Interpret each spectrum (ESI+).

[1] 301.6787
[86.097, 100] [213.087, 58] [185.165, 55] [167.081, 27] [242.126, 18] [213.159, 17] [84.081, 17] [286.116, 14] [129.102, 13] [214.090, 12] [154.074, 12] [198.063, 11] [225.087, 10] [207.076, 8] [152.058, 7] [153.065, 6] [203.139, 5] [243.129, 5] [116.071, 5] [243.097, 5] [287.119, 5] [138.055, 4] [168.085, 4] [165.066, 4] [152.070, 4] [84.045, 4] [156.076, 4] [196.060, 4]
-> Fragments with one fitting formula: 86.097 C5H12N+, 84.081 C5H10N+. Retention time: 122 s.

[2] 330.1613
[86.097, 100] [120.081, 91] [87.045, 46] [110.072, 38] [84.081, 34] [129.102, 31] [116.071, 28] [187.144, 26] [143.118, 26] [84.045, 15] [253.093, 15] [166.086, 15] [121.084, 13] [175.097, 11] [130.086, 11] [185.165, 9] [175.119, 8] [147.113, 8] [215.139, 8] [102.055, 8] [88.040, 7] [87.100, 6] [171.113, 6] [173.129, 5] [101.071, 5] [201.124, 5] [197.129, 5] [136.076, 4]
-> Fragments with one fitting formula: 173.129 C8H17N2O2+, 143.118 C7H15N2O+, 130.086 C6H12NO2+, 129.102 C6H13N2O+, 120.081 C8H10N+, 116.071 C5H10NO2+, 110.072 C5H8N3+, 102.055 C4H8NO2+, 101.071 C4H9N2O+, 88.040 C3H6NO2+, 87.045 C4H7O2+, 86.097 C5H12N+, 84.081 C5H10N+, 84.045 C4H6NO+. Candidate ion formulas, none certain: C18H21FN3O2+ (score 0.49, explains 83%). Retention time: 188 s.

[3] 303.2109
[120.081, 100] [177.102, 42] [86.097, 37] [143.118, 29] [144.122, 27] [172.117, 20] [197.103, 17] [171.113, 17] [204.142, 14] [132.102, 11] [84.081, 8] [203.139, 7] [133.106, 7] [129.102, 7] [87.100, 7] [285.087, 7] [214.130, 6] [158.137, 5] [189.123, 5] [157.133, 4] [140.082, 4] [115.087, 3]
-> Likely formula C14H27N3O4 ([M+H]+, ion C14H28N3O4+). The selected precursor is its M+1 isotope peak. (p = 0.84). Retention time: 204 s.

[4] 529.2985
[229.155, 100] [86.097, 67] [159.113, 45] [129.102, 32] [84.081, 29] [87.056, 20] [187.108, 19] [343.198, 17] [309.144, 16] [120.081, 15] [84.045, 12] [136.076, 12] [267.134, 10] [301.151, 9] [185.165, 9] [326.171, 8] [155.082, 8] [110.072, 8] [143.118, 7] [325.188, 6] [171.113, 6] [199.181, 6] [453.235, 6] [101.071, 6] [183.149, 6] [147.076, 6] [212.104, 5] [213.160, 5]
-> Fragments with one fitting formula: 171.113 C8H15N2O2+, 159.113 C7H15N2O2+, 155.082 C7H11N2O2+, 147.076 C5H11N2O3+, 143.118 C7H15N2O+, 136.076 C8H10NO+, 129.102 C6H13N2O+, 120.081 C8H10N+, 110.072 C5H8N3+, 101.071 C4H9N2O+, 87.056 C3H7N2O+, 86.097 C5H12N+, 84.081 C5H10N+, 84.045 C4H6NO+. Retention time: 223 s.

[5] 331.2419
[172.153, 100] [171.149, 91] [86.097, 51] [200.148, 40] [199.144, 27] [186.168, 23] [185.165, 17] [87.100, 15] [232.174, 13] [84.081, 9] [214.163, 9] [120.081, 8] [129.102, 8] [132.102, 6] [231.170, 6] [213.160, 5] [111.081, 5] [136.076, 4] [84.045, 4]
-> Fragments with one fitting formula: 171.149 C9H19N2O+, 132.102 C6H14NO2+, 129.102 C6H13N2O+, 120.081 C8H10N+, 86.097 C5H12N+, 84.081 C5H10N+. Retention time: 226 s.

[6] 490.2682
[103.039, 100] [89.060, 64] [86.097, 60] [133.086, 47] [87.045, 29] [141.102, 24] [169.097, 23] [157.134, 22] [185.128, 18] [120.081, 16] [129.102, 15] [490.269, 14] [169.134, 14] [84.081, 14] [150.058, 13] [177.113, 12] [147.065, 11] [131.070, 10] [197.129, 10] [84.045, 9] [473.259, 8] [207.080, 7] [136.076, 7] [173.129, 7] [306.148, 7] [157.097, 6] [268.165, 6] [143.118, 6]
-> Fragments with one fitting formula: 173.129 C8H17N2O2+, 169.134 C9H17N2O+, 169.097 C8H13N2O2+, 157.134 C8H17N2O+, 157.097 C7H13N2O2+, 147.065 C6H11O4+, 143.118 C7H15N2O+, 141.102 C7H13N2O+, 136.076 C8H10NO+, 131.070 C6H11O3+, 129.102 C6H13N2O+, 120.081 C8H10N+, 103.039 C4H7O3+, 89.060 C4H9O2+, 87.045 C4H7O2+, 86.097 C5H12N+, 84.081 C5H10N+, 84.045 C4H6NO+. Retention time: 247 s.

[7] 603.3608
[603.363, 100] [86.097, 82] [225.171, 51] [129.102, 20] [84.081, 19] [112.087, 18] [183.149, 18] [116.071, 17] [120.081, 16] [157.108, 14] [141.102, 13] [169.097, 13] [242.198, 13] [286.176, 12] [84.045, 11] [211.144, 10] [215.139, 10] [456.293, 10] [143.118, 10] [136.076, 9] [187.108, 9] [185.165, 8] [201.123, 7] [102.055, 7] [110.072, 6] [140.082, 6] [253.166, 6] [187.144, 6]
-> Fragments with one fitting formula: 169.097 C8H13N2O2+, 157.108 C6H13N4O+, 143.118 C7H15N2O+, 141.102 C7H13N2O+, 140.082 C6H10N3O+, 136.076 C8H10NO+, 129.102 C6H13N2O+, 120.081 C8H10N+, 116.071 C5H10NO2+, 112.087 C5H10N3+, 110.072 C5H8N3+, 102.055 C4H8NO2+, 86.097 C5H12N+, 84.081 C5H10N+, 84.045 C4H6NO+. Candidate ion formulas, none certain: C28H51N4O10+ (score 0.33, explains 96%). Retention time: 262 s.

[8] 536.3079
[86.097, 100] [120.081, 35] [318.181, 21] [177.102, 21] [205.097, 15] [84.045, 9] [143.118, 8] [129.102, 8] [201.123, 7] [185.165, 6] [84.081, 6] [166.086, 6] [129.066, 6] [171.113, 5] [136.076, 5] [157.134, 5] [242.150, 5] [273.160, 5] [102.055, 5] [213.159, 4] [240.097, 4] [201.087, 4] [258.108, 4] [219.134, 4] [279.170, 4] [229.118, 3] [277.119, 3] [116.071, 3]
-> Tentative composition C26H42N5O7+. This spectrum alone may not be enough to confirm it. (p = 0.76). Retention time: 274 s.
Candidates for C26H41N5O7 [M+H]+, with the chance of each: 0.14 CCC(C)C(N)C(=O)NC(CCC(=O)O)C(=O)NC(CCCCN)C(=O)NC(Cc1ccccc1)C(=O)O (in silico); 0.86 something else
Annotated peaks: 84.045 C4H6NO+; 84.081 C5H10N+; 86.097 C5H12N+; 102.055 C4H8NO2+; 120.081 C8H10N+; 129.066 C5H9N2O2+; 129.102 C6H13N2O+; 136.076 C8H10NO+; 143.118 C7H15N2O+; 157.134 C8H17N2O+; 166.086 C9H12NO2+; 171.113 C8H15N2O2+; 177.102 C10H13N2O+; 185.165 C10H21N2O+; 201.087 C8H13N2O4+; 201.123 C9H17N2O3+; 205.097 C11H13N2O2+; 213.159 C11H21N2O2+; 240.097 C10H14N3O4+; 242.150 C11H20N3O3+; 258.108 C10H16N3O5+; 273.160 C16H21N2O2+; 318.181 C17H24N3O3+

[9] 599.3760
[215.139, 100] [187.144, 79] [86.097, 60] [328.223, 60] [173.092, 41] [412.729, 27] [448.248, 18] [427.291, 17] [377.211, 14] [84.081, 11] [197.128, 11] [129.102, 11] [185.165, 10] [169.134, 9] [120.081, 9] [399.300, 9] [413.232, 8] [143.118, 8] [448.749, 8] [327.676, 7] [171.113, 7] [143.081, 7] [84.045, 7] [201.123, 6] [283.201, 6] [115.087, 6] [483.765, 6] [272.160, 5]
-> Likely formula C28H50N6O8 ([M+H]+, ion C28H51N6O8+). (p = 0.82). Retention time: 278 s.
Annotated peaks: 84.045 C4H6NO+; 84.081 C5H10N+; 86.097 C5H12N+; 115.087 C5H11N2O+; 120.081 C8H10N+; 129.102 C6H13N2O+; 143.081 C6H11N2O2+; 143.118 C7H15N2O+; 169.134 C9H17N2O+; 171.113 C8H15N2O2+; 173.092 C7H13N2O3+; 185.165 C10H21N2O+; 187.144 C9H19N2O2+; 197.128 C10H17N2O2+; 201.123 C9H17N2O3+; 215.139 C10H19N2O3+; 272.160 C12H22N3O4+; 283.201 C15H27N2O3+; 328.223 C16H30N3O4+; 427.291 C21H39N4O5+ loss of C7H12N2O3

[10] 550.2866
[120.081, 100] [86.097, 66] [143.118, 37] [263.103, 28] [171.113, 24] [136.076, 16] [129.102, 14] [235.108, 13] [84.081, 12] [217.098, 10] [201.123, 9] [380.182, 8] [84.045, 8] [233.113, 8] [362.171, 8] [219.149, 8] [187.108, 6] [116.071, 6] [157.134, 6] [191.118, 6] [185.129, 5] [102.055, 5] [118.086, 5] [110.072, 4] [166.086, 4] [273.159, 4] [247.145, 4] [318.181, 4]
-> Likely formula C26H39N5O8 ([M+H]+, ion C26H40N5O8+). Class: Polypeptides. (p = 0.90). Retention time: 287 s.
Annotated peaks: 84.045 C4H6NO+; 84.081 C5H10N+; 86.097 C5H12N+; 102.055 C4H8NO2+; 110.072 C5H8N3+; 116.071 C5H10NO2+; 118.086 C5H12NO2+; 120.081 C8H10N+; 129.102 C6H13N2O+; 136.076 C8H10NO+; 143.118 C7H15N2O+; 157.134 C8H17N2O+; 166.086 C9H12NO2+; 171.113 C8H15N2O2+; 185.129 C9H17N2O2+; 187.108 C8H15N2O3+; 191.118 C11H15N2O+; 201.123 C9H17N2O3+; 217.098 C12H13N2O2+; 219.149 C13H19N2O+; 233.113 C9H17N2O5+; 235.108 C12H15N2O3+; 263.103 C13H15N2O4+; 318.181 C17H24N3O3+; 362.171 C18H24N3O5+ loss of C8H16N2O3; 380.182 C18H26N3O6+ loss of C8H14N2O2

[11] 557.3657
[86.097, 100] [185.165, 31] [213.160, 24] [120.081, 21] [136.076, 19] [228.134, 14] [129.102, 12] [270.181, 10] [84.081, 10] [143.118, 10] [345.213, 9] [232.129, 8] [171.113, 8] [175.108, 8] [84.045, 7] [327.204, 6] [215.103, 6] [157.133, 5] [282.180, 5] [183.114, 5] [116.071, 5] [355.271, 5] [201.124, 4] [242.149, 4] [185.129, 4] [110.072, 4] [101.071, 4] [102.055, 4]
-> Tentative composition C26H49N6O7+. (p = 0.60). Retention time: 296 s.
Annotated peaks: 84.045 C4H6NO+; 84.081 C5H10N+; 86.097 C5H12N+; 110.072 C5H8N3+; 116.071 C5H10NO2+; 120.081 C8H10N+; 129.102 C6H13N2O+; 136.076 C8H10NO+; 143.118 C7H15N2O+; 157.133 C8H17N2O+; 171.113 C8H15N2O2+; 175.108 C7H15N2O3+; 183.114 C9H15N2O2+; 185.129 C9H17N2O2+; 185.165 C10H21N2O+; 201.124 C9H17N2O3+; 213.160 C11H21N2O2+; 215.103 C9H15N2O4+; 228.134 C10H18N3O3+; 232.129 C9H18N3O4+; 242.149 C11H20N3O3+; 270.181 C13H24N3O3+; 345.213 C15H29N4O5+; 355.271 C18H35N4O3+

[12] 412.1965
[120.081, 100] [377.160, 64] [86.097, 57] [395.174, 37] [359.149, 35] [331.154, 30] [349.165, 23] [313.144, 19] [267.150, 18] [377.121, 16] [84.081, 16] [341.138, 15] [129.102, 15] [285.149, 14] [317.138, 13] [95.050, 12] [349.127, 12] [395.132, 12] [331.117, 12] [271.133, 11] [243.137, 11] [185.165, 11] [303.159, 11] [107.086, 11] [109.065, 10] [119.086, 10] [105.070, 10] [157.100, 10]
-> Tentative composition C20H30NO8+. (p = 0.65). Retention time: 311 s.
Annotated peaks: 95.050 C6H7O+; 105.070 C8H9+; 107.086 C8H11+; 109.065 C7H9O+; 119.086 C9H11+; 243.137 C16H19O2+ loss of C4H11NO6; 271.133 C17H19O3+ loss of C3H11NO5; 285.149 C18H21O3+ loss of C2H9NO5; 303.159 C18H23O4+ loss of C2H7NO4; 313.144 C19H21O4+ loss of CH9NO4; 317.138 C18H21O5+ loss of C2H9NO3; 331.117 C18H19O6+ loss of C2H11NO2; 331.154 C19H23O5+ loss of CH7NO3; 341.138 C20H21O5+ loss of H9NO3; 349.127 C18H21O7+ loss of C2H9NO; 349.165 C19H25O6+ loss of CH5NO2; 359.149 C20H23O6+ loss of 2 H2O + NH3; 377.160 C20H25O7+ loss of H2O + NH3

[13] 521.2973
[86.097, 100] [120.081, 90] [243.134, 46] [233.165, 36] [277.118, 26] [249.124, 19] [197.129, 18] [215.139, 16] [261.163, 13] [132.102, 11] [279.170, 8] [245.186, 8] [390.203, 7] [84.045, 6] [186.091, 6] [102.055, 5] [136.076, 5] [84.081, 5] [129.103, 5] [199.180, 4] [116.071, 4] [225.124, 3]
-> Likely formula C26H40N4O7 ([M+H]+, ion C26H41N4O7+). (p = 0.90). Retention time: 331 s.
Annotated peaks: 84.045 C4H6NO+; 84.081 C5H10N+; 86.097 C5H12N+; 102.055 C4H8NO2+; 120.081 C8H10N+; 129.103 C6H13N2O+; 132.102 C6H14NO2+; 136.076 C8H10NO+; 186.091 C12H12NO+; 197.129 C10H17N2O2+; 199.180 C11H23N2O+; 215.139 C10H19N2O3+; 233.165 C14H21N2O+; 243.134 C11H19N2O4+; 245.186 C12H25N2O3+; 249.124 C13H17N2O3+; 277.118 C14H17N2O4+; 279.170 C15H23N2O3+; 390.203 C20H28N3O5+ loss of C6H13NO2

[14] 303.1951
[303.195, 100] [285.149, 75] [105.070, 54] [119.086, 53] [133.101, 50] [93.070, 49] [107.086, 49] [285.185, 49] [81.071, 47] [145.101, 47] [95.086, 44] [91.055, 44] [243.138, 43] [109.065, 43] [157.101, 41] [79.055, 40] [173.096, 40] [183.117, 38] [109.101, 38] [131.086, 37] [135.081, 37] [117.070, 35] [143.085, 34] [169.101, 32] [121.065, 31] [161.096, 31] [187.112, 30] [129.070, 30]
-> Likely formula C19H26O3 ([M+H]+, ion C19H27O3+). (p = 0.72). Retention time: 560 s.
Annotated peaks: 79.055 C6H7+; 81.071 C6H9+; 91.055 C7H7+; 93.070 C7H9+; 95.086 C7H11+; 105.070 C8H9+ loss of C11H18O3; 107.086 C8H11+ loss of C11H16O3; 109.065 C7H9O+ loss of C12H18O2; 109.101 C8H13+ loss of C11H14O3; 117.070 C9H9+ loss of C10H18O3; 119.086 C9H11+ loss of C10H16O3; 121.065 C8H9O+ loss of C11H18O2; 129.070 C10H9+ loss of C9H18O3; 131.086 C10H11+ loss of C9H16O3; 135.081 C9H11O+ loss of C10H16O2; 143.085 C11H11+ loss of C8H16O3; 157.101 C12H13+ loss of C7H14O3; 161.096 C11H13O+ loss of C8H14O2; 169.101 C13H13+ loss of C6H14O3; 173.096 C12H13O+ loss of C7H14O2; 183.117 C14H15+ loss of C5H12O3; 187.112 C13H15O+ loss of C6H12O2; 243.138 C16H19O2+ loss of C3H8O; 285.185 C19H25O2+ loss of H2O; 303.195 C19H27O3+ (precursor)

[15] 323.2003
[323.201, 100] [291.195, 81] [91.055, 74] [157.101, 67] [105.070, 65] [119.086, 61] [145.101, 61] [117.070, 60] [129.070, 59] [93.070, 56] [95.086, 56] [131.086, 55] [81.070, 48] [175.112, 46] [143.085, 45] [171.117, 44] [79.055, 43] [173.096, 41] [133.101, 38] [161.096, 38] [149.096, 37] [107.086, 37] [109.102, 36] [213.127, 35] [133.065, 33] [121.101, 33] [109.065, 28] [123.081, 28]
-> The ion is C22H27O2+. (p = 0.99). Retention time: 606 s.
Annotated peaks: 79.055 C6H7+; 81.070 C6H9+; 91.055 C7H7+; 93.070 C7H9+; 95.086 C7H11+; 105.070 C8H9+; 107.086 C8H11+; 109.065 C7H9O+; 109.102 C8H13+; 117.070 C9H9+; 119.086 C9H11+; 123.081 C8H11O+; 129.070 C10H9+ loss of C12H18O2; 131.086 C10H11+ loss of C12H16O2; 133.065 C9H9O+ loss of C13H18O; 143.085 C11H11+ loss of C11H16O2; 149.096 C10H13O+ loss of C12H14O; 157.101 C12H13+ loss of C10H14O2; 161.096 C11H13O+ loss of C11H14O; 171.117 C13H15+ loss of C9H12O2; 173.096 C12H13O+ loss of C10H14O; 175.112 C12H15O+ loss of C10H12O; 213.127 C15H17O+ loss of C7H10O; 323.201 C22H27O2+ (precursor)

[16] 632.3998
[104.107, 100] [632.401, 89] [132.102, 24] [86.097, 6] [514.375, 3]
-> Fragments with one fitting formula: 132.102 C6H14NO2+, 104.107 C5H14NO+, 86.097 C5H12N+. Candidate ion formulas, none certain: C32H58NO11+ (score 0.75, explains 97%). Retention time: 609 s.

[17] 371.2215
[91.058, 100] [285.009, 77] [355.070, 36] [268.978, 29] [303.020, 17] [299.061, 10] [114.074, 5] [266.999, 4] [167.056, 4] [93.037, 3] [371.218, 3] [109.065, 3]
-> Reads as siloxane background ion. (p = 0.95). Retention time: 647 s.

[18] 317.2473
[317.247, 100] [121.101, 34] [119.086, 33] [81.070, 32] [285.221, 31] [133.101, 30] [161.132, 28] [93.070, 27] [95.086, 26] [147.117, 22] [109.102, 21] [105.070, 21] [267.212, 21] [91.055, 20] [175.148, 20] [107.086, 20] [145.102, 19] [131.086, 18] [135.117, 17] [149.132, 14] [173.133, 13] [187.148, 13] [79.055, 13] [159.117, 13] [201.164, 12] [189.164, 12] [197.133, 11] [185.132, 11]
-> Tentatively the lipid FA 20:5 methyl ester (C21H32O2, [M+H]+). (p = 0.58). Retention time: 673 s.
Annotated peaks: 79.055 C6H7+; 81.070 C6H9+; 91.055 C7H7+; 93.070 C7H9+; 95.086 C7H11+; 105.070 C8H9+; 107.086 C8H11+; 109.102 C8H13+; 119.086 C9H11+ loss of C12H22O2; 131.086 C10H11+ loss of C11H22O2; 135.117 C10H15+ loss of C11H18O2; 147.117 C11H15+ loss of C10H18O2; 149.132 C11H17+ loss of C10H16O2; 159.117 C12H15+ loss of C9H18O2; 161.132 C12H17+ loss of C9H16O2; 173.133 C13H17+ loss of C8H16O2; 175.148 C13H19+ loss of C8H14O2; 185.132 C14H17+ loss of C7H16O2; 187.148 C14H19+ loss of C7H14O2; 189.164 C14H21+ loss of C7H12O2; 201.164 C15H21+ loss of C6H12O2; 267.212 C20H27+ loss of CH6O2; 285.221 C20H29O+ loss of CH4O; 317.247 C21H33O2+ (precursor)

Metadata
Source given for the study: environmental samples
Mass spectrometer: Q Exactive
Method: IODA acquisition, positive mode
Material: seawater dissolved organic matter
Study: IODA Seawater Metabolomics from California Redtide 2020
